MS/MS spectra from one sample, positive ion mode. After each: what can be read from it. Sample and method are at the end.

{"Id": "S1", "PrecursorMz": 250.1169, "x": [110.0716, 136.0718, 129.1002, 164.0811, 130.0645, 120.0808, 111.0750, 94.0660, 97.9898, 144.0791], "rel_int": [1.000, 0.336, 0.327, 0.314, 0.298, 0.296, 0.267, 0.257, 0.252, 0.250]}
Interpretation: Ion formula probably C10H17N3NaO3+. This ion alone may not settle the call. RT = 0.7 min

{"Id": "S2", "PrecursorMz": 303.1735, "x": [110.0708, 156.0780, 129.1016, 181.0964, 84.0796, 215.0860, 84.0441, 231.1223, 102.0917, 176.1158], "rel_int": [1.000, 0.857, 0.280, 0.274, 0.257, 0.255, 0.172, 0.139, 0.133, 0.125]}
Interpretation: Low-mass fragments fit 102.0917 C5H12NO+, 84.0441 C4H6NO+. Commonly read as 84.0441 (glutamate or glutamine fragment), though other structures fit. RT = 0.7 min

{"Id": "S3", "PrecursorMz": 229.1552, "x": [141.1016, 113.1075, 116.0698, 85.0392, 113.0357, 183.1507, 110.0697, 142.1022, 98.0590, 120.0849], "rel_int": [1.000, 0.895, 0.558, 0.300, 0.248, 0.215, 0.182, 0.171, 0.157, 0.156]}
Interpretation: Ion formula probably C11H21N2O3+. Class: Carboxylic acids and derivatives. Estimated probability 0.60. RT = 0.8 min.
Peak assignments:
  141.1016 C7H13N2O+ (C4H8O2 lost)
  116.0698 C5H10NO2+
  113.1075 C6H13N2+
  98.0590 C5H8NO+
  85.0392 C3H5N2O+

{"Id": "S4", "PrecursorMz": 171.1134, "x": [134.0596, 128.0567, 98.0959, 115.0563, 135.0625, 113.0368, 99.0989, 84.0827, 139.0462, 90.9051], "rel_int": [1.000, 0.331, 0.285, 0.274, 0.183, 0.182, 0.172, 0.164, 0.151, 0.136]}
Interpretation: Ion formula probably C8H15N2O2+. Some main peaks are unassigned, so the spectrum may be mixed. RT = 0.9 min

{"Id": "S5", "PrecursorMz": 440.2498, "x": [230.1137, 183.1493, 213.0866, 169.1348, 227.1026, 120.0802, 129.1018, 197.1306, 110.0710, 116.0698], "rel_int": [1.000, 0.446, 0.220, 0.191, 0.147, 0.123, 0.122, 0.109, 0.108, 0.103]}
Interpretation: Low-mass fragments fit 120.0802 C8H10N+, 116.0698 C5H10NO2+. RT = 0.9 min

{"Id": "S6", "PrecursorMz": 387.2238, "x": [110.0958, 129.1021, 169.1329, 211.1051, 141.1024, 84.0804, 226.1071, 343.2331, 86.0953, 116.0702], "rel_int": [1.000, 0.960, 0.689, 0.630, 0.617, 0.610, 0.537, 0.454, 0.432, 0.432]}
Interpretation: Ion formula probably C17H31N4O6+. Estimated probability 0.59. RT = 1.0 min.
Peak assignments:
  343.2331 C16H31N4O4+ (CO2 lost)
  226.1071 C11H16NO4+
  169.1329 C9H17N2O+
  141.1024 C7H13N2O+
  129.1021 C6H13N2O+
  116.0702 C5H10NO2+
  110.0958 C7H12N+
  86.0953 C5H12N+
  84.0804 C5H10N+

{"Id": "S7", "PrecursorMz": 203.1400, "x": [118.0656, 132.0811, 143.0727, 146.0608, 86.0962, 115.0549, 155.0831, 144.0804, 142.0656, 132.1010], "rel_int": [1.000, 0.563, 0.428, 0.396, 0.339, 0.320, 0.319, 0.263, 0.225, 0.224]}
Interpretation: Tentatively Ala-Leu, CC(C)CC(NC(=O)C(C)N)C(=O)O or a related isomer (C9H18N2O3, [M+H]+). Some main peaks are unassigned, so the spectrum may be mixed. RT = 1.0 min

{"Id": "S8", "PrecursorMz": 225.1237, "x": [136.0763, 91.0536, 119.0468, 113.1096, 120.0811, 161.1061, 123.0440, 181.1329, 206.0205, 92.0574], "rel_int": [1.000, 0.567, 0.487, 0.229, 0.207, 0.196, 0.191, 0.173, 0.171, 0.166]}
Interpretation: Ion formula probably C11H17N2O3+. RT = 1.1 min

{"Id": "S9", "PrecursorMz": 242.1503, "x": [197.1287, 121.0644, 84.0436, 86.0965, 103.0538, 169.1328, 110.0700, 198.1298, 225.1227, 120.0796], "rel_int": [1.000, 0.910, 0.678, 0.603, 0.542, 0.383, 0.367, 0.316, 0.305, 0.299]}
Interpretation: Ion formula probably C11H20N3O3+. This ion alone may not settle the call. Estimated probability 0.72. RT = 1.1 min.
Peak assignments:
  225.1227 C11H17N2O3+ (NH3 lost)
  197.1287 C10H17N2O2+ (CH3NO lost)
  169.1328 C9H17N2O+ (C2H3NO2 lost)
  121.0644 C8H9O+
  103.0538 C8H7+
  86.0965 C5H12N+
  84.0436 C4H6NO+

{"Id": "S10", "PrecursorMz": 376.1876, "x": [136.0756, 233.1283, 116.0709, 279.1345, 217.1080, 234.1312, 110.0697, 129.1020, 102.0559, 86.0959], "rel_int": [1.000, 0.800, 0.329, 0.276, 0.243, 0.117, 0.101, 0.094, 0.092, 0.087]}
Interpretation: Tentatively Pro-Tyr-Pro, O=C(NC(Cc1ccc(O)cc1)C(=O)N1CCCC1C(=O)O)C1CCCN1 or a related isomer (C19H25N3O5, [M+H]+). Estimated probability 0.58. RT = 1.1 min.
Possible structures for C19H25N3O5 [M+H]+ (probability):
  Pro-Tyr-Pro, O=C(NC(Cc1ccc(O)cc1)C(=O)N1CCCC1C(=O)O)C1CCCN1 (0.58)
  Tyr-Pro-Pro, NC(Cc1ccc(O)cc1)C(=O)N1CCCC1C(=O)N1CCCC1C(=O)O (0.08)
  something else (0.34)
Peak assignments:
  279.1345 C14H19N2O4+ (C5H7NO lost)
  233.1283 C13H17N2O2+
  217.1080 C10H17O5+
  136.0756 C8H10NO+
  129.1020 C6H13N2O+
  116.0709 C5H10NO2+
  86.0959 C5H12N+

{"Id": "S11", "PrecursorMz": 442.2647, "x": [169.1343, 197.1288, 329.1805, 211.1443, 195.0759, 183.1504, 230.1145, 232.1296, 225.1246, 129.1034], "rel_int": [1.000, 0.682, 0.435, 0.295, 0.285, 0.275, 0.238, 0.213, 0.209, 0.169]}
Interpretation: Ion C20H36N5O6+, likely [M+H]+ of C20H35N5O6; structure open. Estimated probability 0.73. RT = 1.2 min.
Peak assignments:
  329.1805 C14H25N4O5+
  232.1296 C9H18N3O4+
  225.1246 C14H15N3+•
  211.1443 C11H19N2O2+
  197.1288 C10H17N2O2+
  195.0759 C9H11N2O3+
  169.1343 C9H17N2O+

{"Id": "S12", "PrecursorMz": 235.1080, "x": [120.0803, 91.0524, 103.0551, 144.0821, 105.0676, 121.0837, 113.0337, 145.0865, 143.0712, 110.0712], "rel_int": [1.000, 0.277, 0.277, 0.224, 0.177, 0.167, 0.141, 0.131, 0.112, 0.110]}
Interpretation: Ion C12H15N2O3+, likely [M+H]+ of C12H14N2O3; structure open. Estimated probability 0.79. RT = 1.4 min.
Peak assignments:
  120.0803 C8H10N+
  113.0337 C4H5N2O2+
  103.0551 C8H7+

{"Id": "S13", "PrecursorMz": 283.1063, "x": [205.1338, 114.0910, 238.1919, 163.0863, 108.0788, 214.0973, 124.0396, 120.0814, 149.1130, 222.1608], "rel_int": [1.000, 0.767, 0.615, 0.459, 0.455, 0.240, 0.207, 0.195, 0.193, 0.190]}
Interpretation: Low-mass fragments fit 124.0396 C6H6NO2+, 120.0814 C8H10N+. Commonly read as 120.0814 (phenylalanine immonium), though other structures fit. RT = 1.5 min

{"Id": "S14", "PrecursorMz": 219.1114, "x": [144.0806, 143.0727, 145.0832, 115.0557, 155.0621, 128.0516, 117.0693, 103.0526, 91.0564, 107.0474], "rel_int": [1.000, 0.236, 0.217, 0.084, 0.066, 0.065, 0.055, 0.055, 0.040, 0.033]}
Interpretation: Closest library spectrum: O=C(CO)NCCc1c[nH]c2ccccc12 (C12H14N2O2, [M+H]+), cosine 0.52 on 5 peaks; too weak to name it. Low-mass fragments fit 144.0806 C10H10N+, 117.0693 C9H9+. RT = 1.5 min

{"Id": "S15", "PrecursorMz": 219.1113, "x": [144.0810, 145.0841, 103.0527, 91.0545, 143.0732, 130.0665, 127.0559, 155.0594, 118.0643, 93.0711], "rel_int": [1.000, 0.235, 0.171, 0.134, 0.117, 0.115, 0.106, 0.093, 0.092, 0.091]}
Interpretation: Low-mass fragments fit 144.0810 C10H10N+, 118.0643 C8H8N+, 91.0545 C7H7+. RT = 1.6 min

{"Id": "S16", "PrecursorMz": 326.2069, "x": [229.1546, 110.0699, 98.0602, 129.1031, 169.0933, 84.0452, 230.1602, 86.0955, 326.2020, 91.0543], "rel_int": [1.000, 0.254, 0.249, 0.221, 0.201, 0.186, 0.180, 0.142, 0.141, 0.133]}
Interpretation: Ion C16H28N3O4+, likely [M+H]+ of C16H27N3O4; structure open. This scan alone may not settle the call. Estimated probability 0.78. RT = 1.7 min.
Possible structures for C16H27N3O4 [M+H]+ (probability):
  Pro-Pro-Ile, CCC(C)C(NC(=O)C1CCCN1C(=O)C1CCCN1)C(=O)O (0.15)
  Pro-Pro-Leu, CC(C)CC(NC(=O)C1CCCN1C(=O)C1CCCN1)C(=O)O (0.14)
  CC(C)C(NC(=O)C1CCN(C(=O)C2CCCN2)CC1)C(=O)O (0.06)
  something else (0.65)
Peak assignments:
  229.1546 C11H21N2O3+ (C5H7NO lost)
  98.0602 C5H8NO+
  91.0543 C7H7+
  86.0955 C5H12N+
  84.0452 C4H6NO+

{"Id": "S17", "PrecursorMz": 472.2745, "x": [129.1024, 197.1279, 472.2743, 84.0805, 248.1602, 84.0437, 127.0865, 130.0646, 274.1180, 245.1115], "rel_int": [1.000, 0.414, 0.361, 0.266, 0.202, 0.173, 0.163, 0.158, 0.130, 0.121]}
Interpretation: Low-mass fragments fit 130.0646 C9H8N+, 129.1024 C6H13N2O+, 84.0805 C5H10N+, 84.0437 C4H6NO+. Commonly read as 130.0646 (indole methylene), 84.0805 (lysine or pipecolate immonium), 84.0437 (glutamate or glutamine fragment), though other structures fit. RT = 1.7 min

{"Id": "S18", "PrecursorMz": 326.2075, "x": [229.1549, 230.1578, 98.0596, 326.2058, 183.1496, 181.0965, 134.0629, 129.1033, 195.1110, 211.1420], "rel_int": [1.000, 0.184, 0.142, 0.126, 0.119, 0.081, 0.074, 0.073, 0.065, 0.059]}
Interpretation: Ion C16H28N3O4+, likely [M+H]+ of C16H27N3O4; structure open. Estimated probability 0.83. RT = 1.8 min.
Possible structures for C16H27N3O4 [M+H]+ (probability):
  Pro-Pro-Ile, CCC(C)C(NC(=O)C1CCCN1C(=O)C1CCCN1)C(=O)O (0.21)
  CC(C)C(NC(=O)C1CCN(C(=O)C2CCCN2)CC1)C(=O)O (0.11)
  Pro-Pro-Leu, CC(C)CC(NC(=O)C1CCCN1C(=O)C1CCCN1)C(=O)O (0.07)
  Pro-Ile-Pro, CCC(C)C(NC(=O)C1CCCN1)C(=O)N1CCCC1C(=O)O (0.04)
  something else (0.57)
Peak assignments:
  326.2058 C16H28N3O4+ (precursor)
  229.1549 C11H21N2O3+ (C5H7NO lost)
  183.1496 C10H19N2O+
  181.0965 C9H13N2O2+
  98.0596 C5H8NO+

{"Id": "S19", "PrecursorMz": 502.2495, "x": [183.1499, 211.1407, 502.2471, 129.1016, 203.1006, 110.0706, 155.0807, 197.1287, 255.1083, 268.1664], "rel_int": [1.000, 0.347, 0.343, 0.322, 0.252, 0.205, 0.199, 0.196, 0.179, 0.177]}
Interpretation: Low-mass fragments fit 110.0706 C5H8N3+. Commonly read as 110.0706 (histidine immonium), though other structures fit. RT = 1.8 min

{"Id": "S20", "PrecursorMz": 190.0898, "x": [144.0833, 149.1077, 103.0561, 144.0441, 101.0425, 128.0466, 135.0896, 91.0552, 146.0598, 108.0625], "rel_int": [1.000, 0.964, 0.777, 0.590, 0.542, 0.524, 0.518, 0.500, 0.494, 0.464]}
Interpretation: Ion formula probably C8H16NO2S+. Some main peaks are unassigned, so the spectrum may be mixed. RT = 1.8 min

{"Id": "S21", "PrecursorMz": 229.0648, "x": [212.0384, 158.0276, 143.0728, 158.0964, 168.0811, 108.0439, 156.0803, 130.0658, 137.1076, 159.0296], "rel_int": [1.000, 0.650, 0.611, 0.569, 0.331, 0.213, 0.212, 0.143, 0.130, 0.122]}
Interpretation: Ion C9H13N2O3S+, likely [M+H]+ of C9H12N2O3S; structure open. Estimated probability 0.80. RT = 1.9 min.
Peak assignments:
  212.0384 C9H10NO3S+ (NH3 lost)
  158.0276 C6H8NO2S+ (C3H5NO lost)
  137.1076 C8H13N2+ (CO3S lost)
  130.0658 C9H8N+ (H5NO3S lost)
  108.0439 C6H6NO+

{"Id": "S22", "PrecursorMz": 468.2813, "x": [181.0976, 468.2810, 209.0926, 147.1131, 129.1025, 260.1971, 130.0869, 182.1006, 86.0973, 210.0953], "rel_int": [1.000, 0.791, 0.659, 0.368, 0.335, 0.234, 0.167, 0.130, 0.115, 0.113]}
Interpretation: Ion C22H38N5O6+, likely [M+H]+ of C22H37N5O6; structure open. Estimated probability 0.87. RT = 1.9 min.
Possible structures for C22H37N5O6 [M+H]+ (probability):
  CC(C)CC(NC(=O)C1CCCN1C(=O)C1CCC(=O)N1)C(=O)NC(CCCCN)C(=O)O (in silico) (0.13)
  CCC(C)C(NC(=O)C1CCCN1C(=O)C1CCC(=O)N1)C(=O)NC(CCCCN)C(=O)O (in silico) (0.05)
  something else (0.82)
Peak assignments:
  468.2810 C22H38N5O6+ (precursor)
  260.1971 C12H26N3O3+
  209.0926 C10H13N2O3+
  181.0976 C9H13N2O2+
  147.1131 C6H15N2O2+
  130.0869 C6H12NO2+
  129.1025 C6H13N2O+
  86.0973 C5H12N+

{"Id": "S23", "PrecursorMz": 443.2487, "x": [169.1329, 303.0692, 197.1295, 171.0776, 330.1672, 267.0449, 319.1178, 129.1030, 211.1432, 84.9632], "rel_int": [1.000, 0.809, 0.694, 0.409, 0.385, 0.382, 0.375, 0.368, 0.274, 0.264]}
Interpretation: Low-mass fragments fit 129.1030 C6H13N2O+. RT = 1.9 min

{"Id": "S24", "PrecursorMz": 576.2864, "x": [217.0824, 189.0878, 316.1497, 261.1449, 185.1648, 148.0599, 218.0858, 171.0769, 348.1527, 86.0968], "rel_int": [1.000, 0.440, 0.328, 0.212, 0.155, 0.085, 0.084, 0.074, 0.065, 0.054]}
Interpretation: Ion C24H42N5O11+, likely [M+H]+ of C24H41N5O11; structure open. Estimated probability 0.76. RT = 1.9 min.
Possible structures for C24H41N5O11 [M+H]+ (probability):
  CC(C)CC(NC(=O)C(NC(=O)C(NC(=O)C(N)CC(=O)O)C(C)O)C(C)C)C(=O)NC(CCC(=O)O)C(=O)O (0.18)
  something else (0.82)
Peak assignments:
  316.1497 C13H22N3O6+
  261.1449 C11H21N2O5+
  217.0824 C8H13N2O5+
  189.0878 C7H13N2O4+
  185.1648 C10H21N2O+
  171.0769 C7H11N2O3+
  148.0599 C5H10NO4+
  86.0968 C5H12N+

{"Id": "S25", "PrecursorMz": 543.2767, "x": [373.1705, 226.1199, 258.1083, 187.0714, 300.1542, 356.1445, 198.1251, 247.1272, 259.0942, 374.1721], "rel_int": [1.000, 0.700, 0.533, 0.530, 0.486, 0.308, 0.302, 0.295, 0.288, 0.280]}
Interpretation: Ion C23H39N6O9+, likely [M+H]+ of C23H38N6O9; structure open. Estimated probability 0.89. RT = 2.0 min.
Peak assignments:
  373.1705 C15H25N4O7+
  356.1445 C15H22N3O7+
  300.1542 C13H22N3O5+
  259.0942 C11H11N6O2+
  258.1083 C10H16N3O5+

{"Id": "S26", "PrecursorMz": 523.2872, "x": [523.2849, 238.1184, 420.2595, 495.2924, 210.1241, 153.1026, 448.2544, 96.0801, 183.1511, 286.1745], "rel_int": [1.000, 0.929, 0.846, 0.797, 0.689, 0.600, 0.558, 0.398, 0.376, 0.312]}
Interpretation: Mass differences fit CO to 495.2924, C2H5NO2 to 448.2544. Low-mass fragments fit 153.1026 C8H13N2O+, 96.0801 C6H10N+. RT = 2.0 min

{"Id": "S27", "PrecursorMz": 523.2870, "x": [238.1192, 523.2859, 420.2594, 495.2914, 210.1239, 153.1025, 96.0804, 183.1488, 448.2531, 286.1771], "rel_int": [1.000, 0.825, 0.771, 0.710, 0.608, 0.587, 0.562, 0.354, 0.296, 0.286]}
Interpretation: Mass differences fit CO to 495.2914, C2H5NO2 to 448.2531. Low-mass fragments fit 153.1025 C8H13N2O+, 96.0804 C6H10N+. RT = 2.1 min

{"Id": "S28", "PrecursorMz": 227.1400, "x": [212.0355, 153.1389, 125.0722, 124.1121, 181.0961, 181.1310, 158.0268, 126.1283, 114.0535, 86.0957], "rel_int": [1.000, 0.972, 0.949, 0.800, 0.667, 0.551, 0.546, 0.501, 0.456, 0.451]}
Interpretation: Ion formula probably C11H19N2O3+. This scan alone may not settle the call. RT = 2.1 min

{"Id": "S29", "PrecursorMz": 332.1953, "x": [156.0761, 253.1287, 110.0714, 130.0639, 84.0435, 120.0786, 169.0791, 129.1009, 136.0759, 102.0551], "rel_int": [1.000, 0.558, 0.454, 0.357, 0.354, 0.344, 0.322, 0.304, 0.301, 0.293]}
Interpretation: Low-mass fragments fit 156.0761 C6H10N3O2+, 136.0759 C8H10NO+, 102.0551 C4H8NO2+, 84.0435 C4H6NO+. Commonly read as 136.0759 (tyrosine immonium), 84.0435 (glutamate or glutamine fragment), though other structures fit. RT = 2.2 min

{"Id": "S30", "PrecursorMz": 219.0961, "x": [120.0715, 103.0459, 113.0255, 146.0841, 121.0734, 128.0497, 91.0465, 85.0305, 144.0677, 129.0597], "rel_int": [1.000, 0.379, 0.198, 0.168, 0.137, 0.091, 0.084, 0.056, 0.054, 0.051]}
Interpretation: Formula candidates: C12H15N2S+ (67% of fragment height). Low-mass fragments fit 128.0497 C9H6N+. RT = 2.6 min

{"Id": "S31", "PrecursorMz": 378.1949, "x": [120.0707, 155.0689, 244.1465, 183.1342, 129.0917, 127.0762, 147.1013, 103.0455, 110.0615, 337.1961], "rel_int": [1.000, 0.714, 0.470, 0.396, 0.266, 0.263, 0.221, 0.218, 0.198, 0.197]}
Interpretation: Low-mass fragments fit 129.0917 C7H13O2+, 127.0762 C7H11O2+. RT = 3.1 min

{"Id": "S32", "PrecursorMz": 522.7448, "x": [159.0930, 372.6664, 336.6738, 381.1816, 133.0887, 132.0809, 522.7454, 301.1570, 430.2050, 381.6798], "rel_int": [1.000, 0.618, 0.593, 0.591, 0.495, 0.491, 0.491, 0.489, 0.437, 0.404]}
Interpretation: Low-mass fragments fit 132.0809 C9H10N+. RT = 4.4 min

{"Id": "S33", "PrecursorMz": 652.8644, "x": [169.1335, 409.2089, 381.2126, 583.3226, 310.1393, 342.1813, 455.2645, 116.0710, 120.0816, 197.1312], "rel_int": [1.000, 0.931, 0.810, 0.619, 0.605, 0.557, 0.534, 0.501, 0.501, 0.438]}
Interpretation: Low-mass fragments fit 120.0816 C8H10N+, 116.0710 C5H10NO2+. Commonly read as 120.0816 (phenylalanine immonium), though other structures fit. RT = 4.5 min

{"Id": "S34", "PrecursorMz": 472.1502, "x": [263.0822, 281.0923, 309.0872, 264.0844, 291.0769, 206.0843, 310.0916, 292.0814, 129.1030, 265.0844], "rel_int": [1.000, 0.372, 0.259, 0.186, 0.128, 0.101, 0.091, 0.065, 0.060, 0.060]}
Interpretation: Ion C26H22N3O6+, likely [M+H]+ of C26H21N3O6; structure open. Estimated probability 0.84. RT = 4.8 min.
Possible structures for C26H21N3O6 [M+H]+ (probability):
  O=C(NC(Cc1ccc(O)cc1)C(=O)O)c1cc2c([nH]c3ccccc32)c(-c2ccc(CO)o2)n1 (in silico) (0.21)
  something else (0.79)
Peak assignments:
  309.0872 C17H13N2O4+
  292.0814 C14H14NO6+
  291.0769 C17H11N2O3+
  281.0923 C16H13N2O3+
  263.0822 C16H11N2O2+
  206.0843 C14H10N2+•

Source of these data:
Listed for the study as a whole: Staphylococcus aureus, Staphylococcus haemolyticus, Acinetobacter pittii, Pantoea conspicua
Acquired on: maXis
Method: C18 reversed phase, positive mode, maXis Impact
Material: bacterial isolate extract
Extract: 50% methanol
Dataset: Metabolome vs Metagenome Project
Keywords: Bacteria, ISS
